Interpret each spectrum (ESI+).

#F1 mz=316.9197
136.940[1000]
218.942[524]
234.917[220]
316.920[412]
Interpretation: Reads as salt cluster ion (C4H9O8PNaK2+). Confidence 0.97. Eluted at 0.4 min.

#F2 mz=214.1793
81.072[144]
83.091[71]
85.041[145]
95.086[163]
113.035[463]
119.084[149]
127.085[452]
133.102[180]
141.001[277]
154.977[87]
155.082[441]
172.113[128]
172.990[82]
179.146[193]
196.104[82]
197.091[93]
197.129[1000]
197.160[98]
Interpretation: Ion formula probably C12H24NO2+. Much of the strong signal is not assigned to this ion. Eluted at 0.5 min.

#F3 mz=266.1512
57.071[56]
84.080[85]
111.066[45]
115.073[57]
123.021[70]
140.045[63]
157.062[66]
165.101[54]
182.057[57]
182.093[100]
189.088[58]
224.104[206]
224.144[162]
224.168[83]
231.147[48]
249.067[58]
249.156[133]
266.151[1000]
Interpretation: Losses from the precursor: C3H6 to 224.104. Fragments with one fitting formula: 140.045 C5H6N3O2+, 84.080 C5H10N+. Often a marker: 84.080 (lysine or pipecolate immonium); isomers are possible. Eluted at 0.5 min.

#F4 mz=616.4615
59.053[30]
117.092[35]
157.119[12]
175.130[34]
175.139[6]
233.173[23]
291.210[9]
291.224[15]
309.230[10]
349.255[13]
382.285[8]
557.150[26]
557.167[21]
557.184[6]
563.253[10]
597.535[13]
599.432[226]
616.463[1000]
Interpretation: Composition C30H66NO11+; not identified further. This scan alone may not settle the call. Eluted at 0.7 min.

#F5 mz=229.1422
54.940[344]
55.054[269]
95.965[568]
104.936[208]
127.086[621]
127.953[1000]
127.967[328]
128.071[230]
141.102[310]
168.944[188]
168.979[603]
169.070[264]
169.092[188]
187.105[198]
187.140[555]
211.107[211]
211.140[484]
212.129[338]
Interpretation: Fragments with one fitting formula: 55.054 C4H7+. Eluted at 0.9 min.

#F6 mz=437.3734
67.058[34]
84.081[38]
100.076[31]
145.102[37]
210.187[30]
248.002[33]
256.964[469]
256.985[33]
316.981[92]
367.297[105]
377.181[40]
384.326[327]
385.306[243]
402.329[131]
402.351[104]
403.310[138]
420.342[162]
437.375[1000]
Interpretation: Fragments with one fitting formula: 145.102 C11H13+, 84.081 C5H10N+. Eluted at 1.0 min.

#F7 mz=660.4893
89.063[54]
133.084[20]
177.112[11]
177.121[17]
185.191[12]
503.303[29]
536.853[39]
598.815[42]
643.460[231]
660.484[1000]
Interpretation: Ion formula probably C32H70NO12+. This spectrum alone may not be enough to confirm it. Confidence 0.50. Eluted at 1.1 min.

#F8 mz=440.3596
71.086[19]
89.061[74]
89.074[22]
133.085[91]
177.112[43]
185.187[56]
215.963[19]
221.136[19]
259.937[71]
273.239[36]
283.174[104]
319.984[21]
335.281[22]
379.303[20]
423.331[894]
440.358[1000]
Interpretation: [M+NH4]+ of C22H46O7; a weak lead is CCCCCCCCCCOCCOCCOCCOCCOCCOCCO or something close to it. Class: Organooxygen compounds. Confidence 0.58. Eluted at 1.2 min.
Structure candidates for C22H46O7 [M+NH4]+, most likely first: CCCCCCCCCCOCCOCCOCCOCCOCCOCCO (58%) | CC(C)CCCCCCCOCCOCCOCCOCCOCCOCCO (5%) | CCCCCC(CCC)COCCOCCOCCOCCOCCOCCO (3%) | something else (34%)

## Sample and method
Organism: Homo sapiens
Run details: material: plasma
Study: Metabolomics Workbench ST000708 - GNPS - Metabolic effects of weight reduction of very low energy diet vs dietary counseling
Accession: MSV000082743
